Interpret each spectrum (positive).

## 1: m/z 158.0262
{"masses": [72.9368, 72.9869, 80.0488, 106.9919, 112.0207, 113.0285, 114.0321, 129.0702, 140.0149, 158.0275], "heights": [91, 45, 57, 52, 479, 1000, 161, 70, 140, 480], "assignment": ["", "", "C5H6N+ loss of CH2O2S", "", "C5H6NS+ loss of CH2O2", "", "", "", "", "C6H8NO2S+ precursor"]}
Call: [M+H]+ of C6H7NO2S, probably Cc1ncsc1CC(=O)O. Confidence 0.73. Retention time: 0.5 min.
Candidates for C6H7NO2S [M+H]+, with the chance of each: Cc1ncsc1CC(=O)O 0.73; something else 0.27

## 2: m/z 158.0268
{"masses": [79.0542, 90.9485, 97.0080, 106.9934, 112.0206, 113.0283, 114.0245, 140.0158, 142.9833, 158.0272], "heights": [46, 66, 39, 53, 330, 1000, 45, 64, 38, 527], "assignment": ["C6H7+ loss of HNO2S", "", "", "", "C5H6NS+ loss of CH2O2", "", "", "C6H6NOS+ loss of H2O", "", "C6H8NO2S+ precursor"]}
Call: [M+H]+ of C6H7NO2S, probably Cc1ncsc1CC(=O)O. Confidence 0.73. Retention time: 0.5 min.
Candidates for C6H7NO2S [M+H]+, with the chance of each: Cc1ncsc1CC(=O)O 0.73; something else 0.27

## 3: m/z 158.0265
{"masses": [72.9372, 86.0186, 96.9376, 106.9935, 112.0209, 113.0286, 125.0044, 140.0152, 158.0262], "heights": [56, 47, 38, 42, 478, 1000, 62, 137, 542], "assignment": ["", "", "", "", "C5H6NS+ loss of CH2O2", "", "", "C6H6NOS+ loss of H2O", "C6H8NO2S+ precursor"]}
Call: [M+H]+ of C6H7NO2S, probably Cc1ncsc1CC(=O)O. Confidence 0.73. Retention time: 0.6 min.
Candidates for C6H7NO2S [M+H]+, with the chance of each: Cc1ncsc1CC(=O)O 0.73; something else 0.27

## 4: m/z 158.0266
{"masses": [70.0645, 81.0545, 90.9466, 112.0203, 113.0290, 114.0338, 137.0460, 140.0166, 158.0274], "heights": [55, 46, 50, 456, 1000, 60, 40, 100, 510], "assignment": ["C4H8N+ loss of C2O2S", "", "", "C5H6NS+ loss of CH2O2", "", "", "", "C6H6NOS+ loss of H2O", "C6H8NO2S+ precursor"]}
Call: Best ion formula, uncertain: C6H8NO2S+. A better scan would help confirm this. Confidence 0.80. Retention time: 0.6 min.

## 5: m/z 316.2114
{"masses": [79.0528, 81.0689, 87.0433, 95.0833, 102.0907, 105.0327, 123.0800, 123.1157, 128.1055, 139.0747, 149.0594, 177.0570, 208.0098, 316.2140], "heights": [65, 79, 54, 82, 1000, 168, 177, 157, 67, 73, 487, 67, 57, 292], "assignment": ["", "C6H9+", "C4H7O2+", "", "C5H12NO+", "C7H5O+", "", "C9H15+ loss of C7H15NO5", "", "C8H11O2+ loss of C8H19NO3", "C9H9O2+ loss of C7H21NO3", "", "", "C16H30NO5+ precursor"]}
Call: C16H30NO5+; most likely C16H29NO5 as [M+H]+. No structure assigned. Likely class: Fatty Acyls. Confidence 0.86. Retention time: 2.2 min.
Candidates for C16H29NO5 [M+H]+, with the chance of each: COC(=O)CCC(=O)OCCN1C(C)(C)CC(O)CC1(C)C 0.21; COC(=O)CCC(=O)OC1CC(C)(C)N(CCO)C(C)(C)C1 (in silico) 0.06; something else 0.73

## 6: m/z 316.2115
{"masses": [81.0702, 84.0812, 102.0909, 103.0938, 105.0321, 110.1033, 115.0383, 121.0993, 123.0816, 123.1159, 124.0834, 128.1068, 149.0598, 150.0641, 184.1678, 208.0068, 274.0657, 316.2113], "heights": [176, 89, 1000, 61, 142, 30, 100, 40, 58, 354, 40, 113, 417, 65, 40, 36, 30, 271], "assignment": ["C6H9+", "C5H10N+", "C5H12NO+", "", "C7H5O+", "", "C5H7O3+", "", "", "C9H15+ loss of C7H15NO5", "", "C7H14NO+ loss of C9H16O4", "C9H9O2+ loss of C7H21NO3", "", "", "", "", "C16H30NO5+ precursor"]}
Call: C16H30NO5+; most likely C16H29NO5 as [M+H]+. No structure assigned. Likely class: Fatty Acyls. Confidence 0.89. Retention time: 2.3 min.
Candidates for C16H29NO5 [M+H]+, with the chance of each: COC(=O)CCC(=O)OCCN1C(C)(C)CC(O)CC1(C)C 0.21; COC(=O)CCC(=O)OC1CC(C)(C)N(CCO)C(C)(C)C1 (in silico) 0.06; something else 0.73

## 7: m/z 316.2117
{"masses": [84.0795, 97.0641, 102.0910, 103.0961, 105.0349, 115.0383, 123.0799, 123.1172, 128.1080, 149.0586, 152.0771, 184.1712, 186.0402, 209.0791, 209.9883, 316.2153], "heights": [86, 53, 1000, 52, 241, 92, 90, 399, 96, 404, 58, 79, 69, 54, 54, 138], "assignment": ["C5H10N+", "C6H9O+", "C5H12NO+", "", "", "C5H7O3+", "", "C9H15+ loss of C7H15NO5", "", "C9H9O2+ loss of C7H21NO3", "", "", "", "", "", ""]}
Call: C16H30NO5+; most likely C16H29NO5 as [M+H]+. No structure assigned. A better scan would help confirm this. Confidence 0.85. Retention time: 2.3 min.
Candidates for C16H29NO5 [M+H]+, with the chance of each: COC(=O)CCC(=O)OCCN1C(C)(C)CC(O)CC1(C)C 0.09; CC1(C)CC(OC(=O)CCCC(=O)O)CC(C)(C)N1CCO (in silico) 0.03; something else 0.88

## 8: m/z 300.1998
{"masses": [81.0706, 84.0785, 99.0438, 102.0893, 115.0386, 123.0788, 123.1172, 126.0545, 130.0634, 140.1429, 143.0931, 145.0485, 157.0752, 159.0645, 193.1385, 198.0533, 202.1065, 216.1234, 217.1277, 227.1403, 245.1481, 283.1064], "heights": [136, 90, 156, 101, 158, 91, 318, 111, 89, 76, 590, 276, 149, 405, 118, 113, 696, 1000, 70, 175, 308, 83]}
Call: Small ions: 140.1429 C9H18N+, 126.0545 C6H8NO2+, 99.0438 C5H7O2+. Formula: undetermined. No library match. Retention time: 2.6 min.

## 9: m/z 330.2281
{"masses": [81.0702, 84.0805, 101.0229, 102.0909, 105.0334, 115.0381, 116.1058, 123.1165, 124.1199, 128.1072, 129.0539, 141.0918, 142.1219, 149.0611, 167.1045, 173.1290, 184.1709, 330.2293], "heights": [226, 108, 64, 793, 75, 82, 1000, 716, 48, 62, 110, 41, 112, 107, 42, 43, 35, 294], "assignment": ["C6H9+", "C5H10N+", "C4H5O3+", "C5H12NO+", "C7H5O+", "C5H7O3+", "C6H14NO+", "C9H15+", "", "C7H14NO+", "C6H9O3+", "", "C8H16NO+ loss of C9H16O4", "", "", "", "", "C17H32NO5+ precursor"]}
Call: C17H32NO5+; most likely C17H31NO5 as [M+H]+. No structure assigned. Confidence 0.76. Retention time: 2.6 min.
Candidates for C17H31NO5 [M+H]+, with the chance of each: CCOC(=O)CCC(=O)OC1CC(C)(C)N(CCO)C(C)(C)C1 (in silico) 0.19; something else 0.81

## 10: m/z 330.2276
{"masses": [81.0703, 84.0807, 97.0633, 101.0229, 102.0643, 102.0909, 103.0944, 109.0672, 115.0364, 116.1067, 117.1097, 123.1162, 124.1206, 128.1062, 129.0532, 139.0812, 142.1231, 147.0033, 149.0597, 203.0938, 285.0049, 330.2279], "heights": [142, 176, 43, 166, 39, 1000, 100, 35, 34, 290, 37, 424, 87, 52, 64, 49, 58, 38, 180, 43, 35, 296], "assignment": ["C6H9+", "C5H10N+", "", "C4H5O3+", "", "C5H12NO+", "", "", "", "C6H14NO+", "", "C9H15+", "", "C7H14NO+", "C6H9O3+", "", "C8H16NO+ loss of C9H16O4", "", "C9H9O2+ loss of C8H23NO3", "", "", "C17H32NO5+ precursor"]}
Call: C17H32NO5+; most likely C17H31NO5 as [M+H]+. No structure assigned. Confidence 0.76. Retention time: 2.7 min.
Candidates for C17H31NO5 [M+H]+, with the chance of each: CCOC(=O)CCC(=O)OC1CC(C)(C)N(CCO)C(C)(C)C1 (in silico) 0.19; something else 0.81

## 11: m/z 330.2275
{"masses": [67.0573, 81.0705, 82.0733, 84.0797, 95.0851, 101.0227, 102.0909, 103.0941, 104.0971, 123.0786, 123.1165, 124.1193, 128.1058, 129.0533, 147.0647, 149.0585, 184.1643, 216.0863, 266.9954, 285.0074, 330.2284], "heights": [10, 87, 11, 51, 19, 97, 1000, 60, 10, 18, 282, 36, 114, 62, 24, 23, 13, 23, 11, 11, 163], "assignment": ["", "C6H9+", "", "C5H10N+", "", "C4H5O3+", "C5H12NO+", "", "", "", "C9H15+", "", "C7H14NO+", "C6H9O3+", "", "", "", "", "", "", "C17H32NO5+ precursor"]}
Call: C17H32NO5+; most likely C17H31NO5 as [M+H]+. No structure assigned. Likely class: Fatty Acyls. Confidence 0.90. Retention time: 2.7 min.
Candidates for C17H31NO5 [M+H]+, with the chance of each: CCOC(=O)CCC(=O)OC1CC(C)(C)N(CCO)C(C)(C)C1 (in silico) 0.20; CCOC(=O)CCC(=O)OC(C)N1C(C)(C)CC(O)CC1(C)C 0.03; something else 0.77

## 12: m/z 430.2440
{"masses": [84.0774, 99.0434, 102.0902, 115.0380, 123.0403, 123.1167, 124.1176, 135.1204, 151.0507, 151.0805, 156.0099, 159.0650, 160.0663, 176.0905, 216.1222, 217.1245, 230.0150, 230.1394, 231.1413, 242.1387, 243.1394, 430.2427], "heights": [29, 24, 44, 97, 16, 119, 19, 15, 18, 16, 44, 342, 43, 53, 1000, 124, 20, 102, 25, 63, 36, 87], "assignment": ["", "", "C5H12NO+", "C5H7O3+ (piece *C(=O)CCC(=O)OC)", "", "C9H15+", "", "", "", "", "", "C7H11O4+ (piece *CCOC(=O)CCC(=O)OC)", "", "C7H14NO4+", "C10H18NO4+", "", "", "", "", "C12H20NO4+ loss of C9H16O4", "", "C21H36NO8+ precursor"]}
Call: [M+H]+ of C21H35NO8, probably COC(=O)CCC(=O)OCCN1C(C)(C)CC(OC(=O)CCC(=O)OC)CC1(C)C. Likely class: Carboxylic acids and derivatives. Confidence 0.77. Retention time: 2.8 min.
Candidates for C21H35NO8 [M+H]+, with the chance of each: COC(=O)CCC(=O)OCCN1C(C)(C)CC(OC(=O)CCC(=O)OC)CC1(C)C 0.77; something else 0.23

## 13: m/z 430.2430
{"masses": [67.0535, 81.0711, 84.0815, 99.0418, 101.0240, 102.0897, 115.0384, 123.1161, 124.1203, 159.0653, 173.0815, 193.0787, 216.1230, 217.1251, 218.1324, 223.0662, 230.1394, 237.1012, 242.1317, 251.0878, 368.0059, 430.2447], "heights": [22, 32, 33, 49, 30, 68, 179, 146, 40, 381, 34, 18, 1000, 156, 18, 17, 117, 17, 29, 20, 17, 167], "assignment": ["", "", "", "", "", "", "C5H7O3+", "C9H15+", "", "C7H11O4+", "", "", "C10H18NO4+", "", "", "", "", "", "", "", "", "C21H36NO8+ precursor"]}
Call: C21H36NO8+; most likely C21H35NO8 as [M+H]+. No structure assigned. A better scan would help confirm this. Confidence 0.77. Retention time: 2.8 min.
Candidates for C21H35NO8 [M+H]+, with the chance of each: COC(=O)CCC(=O)OCCN1C(C)(C)CC(OC(=O)CCC(=O)OC)CC1(C)C 0.35; something else 0.65

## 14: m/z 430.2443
{"masses": [84.0798, 99.0430, 101.0213, 102.0914, 115.0383, 123.1160, 124.1197, 144.0459, 159.0635, 160.0684, 162.0523, 173.0809, 176.0930, 216.1229, 217.1275, 218.1310, 230.1385, 231.1435, 242.1382, 269.1410, 313.0697, 430.2456], "heights": [29, 48, 32, 41, 110, 211, 29, 28, 301, 30, 32, 53, 39, 1000, 92, 25, 175, 49, 92, 41, 29, 80], "assignment": ["", "C5H7O2+", "", "C5H12NO+", "C5H7O3+ (piece *C(=O)CCC(=O)OC)", "C9H15+", "", "", "", "", "", "C8H13O4+", "", "C10H18NO4+", "", "", "C11H20NO4+", "", "C12H20NO4+ loss of C9H16O4", "", "", "C21H36NO8+ precursor"]}
Call: [M+H]+ of C21H35NO8, probably COC(=O)CCC(=O)OCCN1C(C)(C)CC(OC(=O)CCC(=O)OC)CC1(C)C. Likely class: Carboxylic acids and derivatives. Confidence 0.76. Retention time: 2.9 min.
Candidates for C21H35NO8 [M+H]+, with the chance of each: COC(=O)CCC(=O)OCCN1C(C)(C)CC(OC(=O)CCC(=O)OC)CC1(C)C 0.76; something else 0.24

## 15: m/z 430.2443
{"masses": [81.0689, 84.0802, 99.0439, 102.0906, 115.0387, 123.1159, 124.1211, 137.0560, 144.0703, 159.0643, 160.0679, 176.0910, 202.1067, 216.1227, 217.1259, 230.1430, 237.1043, 242.1410, 249.1093, 256.1667, 259.0258, 430.2452], "heights": [35, 41, 98, 31, 88, 131, 28, 28, 14, 300, 16, 37, 18, 1000, 100, 22, 18, 53, 20, 15, 19, 129], "assignment": ["", "C5H10N+ tetrahydropyridinium (piperidine type)", "C5H7O2+", "", "C5H7O3+ (piece *C(=O)CCC(=O)OC)", "C9H15+", "", "", "", "C7H11O4+ (piece *CCOC(=O)CCC(=O)OC)", "", "", "", "C10H18NO4+", "", "", "", "", "", "", "", "C21H36NO8+ precursor"]}
Call: [M+H]+ of C21H35NO8, probably COC(=O)CCC(=O)OCCN1C(C)(C)CC(OC(=O)CCC(=O)OC)CC1(C)C. Likely class: Carboxylic acids and derivatives. Confidence 0.78. Retention time: 2.9 min.
Candidates for C21H35NO8 [M+H]+, with the chance of each: COC(=O)CCC(=O)OCCN1C(C)(C)CC(OC(=O)CCC(=O)OC)CC1(C)C 0.78; something else 0.22

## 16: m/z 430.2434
{"masses": [81.0695, 84.0806, 95.0853, 99.0436, 102.0909, 115.0385, 123.1162, 124.1195, 159.0651, 160.0674, 176.0912, 216.1230, 217.1253, 218.1270, 242.1392, 243.1408, 298.2016, 430.2425], "heights": [33, 24, 14, 54, 62, 133, 152, 19, 338, 27, 31, 1000, 106, 15, 58, 14, 14, 108], "assignment": ["", "", "", "C5H7O2+", "C5H12NO+", "C5H7O3+ (piece *C(=O)CCC(=O)OC)", "C9H15+", "", "C7H11O4+ (piece *CCOC(=O)CCC(=O)OC)", "", "", "C10H18NO4+", "", "", "", "", "", "C21H36NO8+ precursor"]}
Call: [M+H]+ of C21H35NO8, probably COC(=O)CCC(=O)OCCN1C(C)(C)CC(OC(=O)CCC(=O)OC)CC1(C)C. Likely class: Carboxylic acids and derivatives. Confidence 0.78. Retention time: 3.0 min.
Candidates for C21H35NO8 [M+H]+, with the chance of each: COC(=O)CCC(=O)OCCN1C(C)(C)CC(OC(=O)CCC(=O)OC)CC1(C)C 0.78; something else 0.22

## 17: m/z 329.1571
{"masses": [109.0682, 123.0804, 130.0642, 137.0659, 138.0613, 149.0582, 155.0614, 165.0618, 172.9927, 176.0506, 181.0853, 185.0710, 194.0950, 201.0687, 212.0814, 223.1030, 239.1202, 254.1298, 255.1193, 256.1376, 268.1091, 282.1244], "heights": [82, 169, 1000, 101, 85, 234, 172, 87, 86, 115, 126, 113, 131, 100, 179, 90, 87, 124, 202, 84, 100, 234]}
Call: Small ions: 130.0642 C9H8N+. Often a marker: 130.0642 (indole methylene); isomers are possible. Formula: undetermined. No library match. Retention time: 3.1 min.

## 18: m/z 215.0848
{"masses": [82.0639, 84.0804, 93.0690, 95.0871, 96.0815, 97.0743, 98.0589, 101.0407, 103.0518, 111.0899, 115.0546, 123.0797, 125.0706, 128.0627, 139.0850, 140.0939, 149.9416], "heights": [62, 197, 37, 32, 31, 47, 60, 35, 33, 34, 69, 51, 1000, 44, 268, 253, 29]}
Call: Small ions: 125.0706 C6H9N2O+, 84.0804 C5H10N+. Often a marker: 84.0804 (lysine or pipecolate immonium); isomers are possible. Tentative formulas, best first: C9H15N2O2S+, score 0.46. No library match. Retention time: 3.1 min.

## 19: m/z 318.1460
{"masses": [101.0574, 109.0653, 120.0826, 121.0633, 123.0774, 130.0642, 137.0939, 141.0345, 142.0651, 146.0593, 147.1206, 151.0733, 155.0603, 158.0785, 159.0909, 171.0601, 178.0620, 185.0723, 188.0163, 188.0678, 213.1255, 255.1398], "heights": [70, 166, 76, 70, 217, 1000, 69, 71, 88, 146, 67, 75, 68, 88, 156, 68, 154, 438, 359, 128, 75, 75], "assignment": ["", "C7H9O+", "", "", "", "C9H8N+ loss of C7H12N2O4", "", "", "C10H8N+ loss of C6H12N2O4", "C9H8NO+ loss of C7H12N2O3", "", "", "C10H7N2+ loss of C6H13NO4", "", "C10H11N2+ loss of C6H9NO4", "", "C10H10O3+•", "", "", "", "", ""]}
Call: Best ion formula, uncertain: C16H20N3O4+. A better scan would help confirm this. Confidence 0.53. Retention time: 3.4 min.

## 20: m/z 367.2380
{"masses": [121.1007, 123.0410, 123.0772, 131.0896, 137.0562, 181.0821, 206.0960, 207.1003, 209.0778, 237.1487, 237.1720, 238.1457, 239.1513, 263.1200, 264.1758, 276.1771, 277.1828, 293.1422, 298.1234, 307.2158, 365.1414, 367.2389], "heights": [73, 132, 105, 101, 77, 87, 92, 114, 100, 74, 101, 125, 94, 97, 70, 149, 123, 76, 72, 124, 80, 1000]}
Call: Best ion formula, uncertain: C23H31N2O2+. Retention time: 3.5 min.

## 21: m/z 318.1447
{"masses": [95.0846, 109.0636, 109.1013, 111.0455, 112.0788, 123.0784, 123.1166, 130.0644, 131.0673, 132.0784, 142.0593, 143.0805, 146.0586, 158.0825, 159.0883, 165.0551, 170.0587, 185.0711, 186.0759, 188.0707, 272.1430, 275.1123], "heights": [50, 57, 63, 44, 42, 95, 56, 1000, 104, 46, 43, 309, 158, 74, 53, 48, 129, 127, 60, 199, 56, 42], "assignment": ["C7H11+", "C7H9O+", "C8H13+", "", "", "", "C9H15+ loss of C7H5N3O4", "C9H8N+ loss of C7H12N2O4", "", "", "", "C6H11N2O2+ loss of C10H9NO2", "C9H8NO+ loss of C7H12N2O3", "", "", "", "C11H8NO+ loss of C5H12N2O3", "C11H9N2O+ loss of C5H11NO3", "", "C11H10NO2+ loss of C5H10N2O2", "", ""]}
Call: C16H20N3O4+; most likely C16H19N3O4 as [M+H]+. No structure assigned. Confidence 0.74. Retention time: 3.8 min.

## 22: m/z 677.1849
{"masses": [131.0594, 197.0916, 198.0954, 232.0993, 233.1077, 268.1442, 270.0880, 272.1029, 282.0879, 284.1388, 294.1238, 295.1286, 296.1391, 297.1419, 300.0987, 312.1342, 313.1380, 369.1349, 399.1458, 411.1815, 412.1849, 595.2302], "heights": [78, 838, 85, 161, 134, 83, 144, 103, 324, 137, 448, 106, 705, 119, 378, 1000, 199, 188, 103, 349, 103, 136], "assignment": ["C8H7N2+", "C9H13N2O3+", "", "C10H18NO3S+", "", "", "", "", "", "", "", "", "", "", "", "", "", "", "", "", "", ""]}
Call: C32H33N6O7S2+; most likely C32H32N6O7S2 as [M+H]+. No structure assigned. Likely class: Indoles and derivatives. Confidence 0.85. Retention time: 3.9 min.
Candidates, with the chance of each: C=C1C(=O)N2C3Nc4ccccc4C3(C34c5ccccc5NC3N3C(=O)C5(C(C)C)SSC3(C(=O)N5C)C4O)C(O)C2(O)C(=O)N1C as [M+H]+ (in silico) 0.08; CC(C)C12SSC3(C(=O)N1C)C(O)C1(C45c6ccccc6NC4N4C(=O)C(CO)N(C)C(=O)C4(O)C5O)c4ccccc4NC1N3C2=O as [M+H-H2O]+ (in silico) 0.03; something else 0.89

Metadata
Organism or sample type: Pseudogymnoascus pannorum
MS platform: impact HD
Study design: Diverse fungal isolates were grown on a Cheerios-based medium and their extracts profiled by LC-MS/MS for GNPS molecular networking. Runs include fungal samples, medium controls, blanks and pooled QC.
Preparation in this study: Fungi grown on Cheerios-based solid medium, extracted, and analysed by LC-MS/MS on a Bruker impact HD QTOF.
Material: fungal culture extract
Medium: Cheerios-based medium
Project: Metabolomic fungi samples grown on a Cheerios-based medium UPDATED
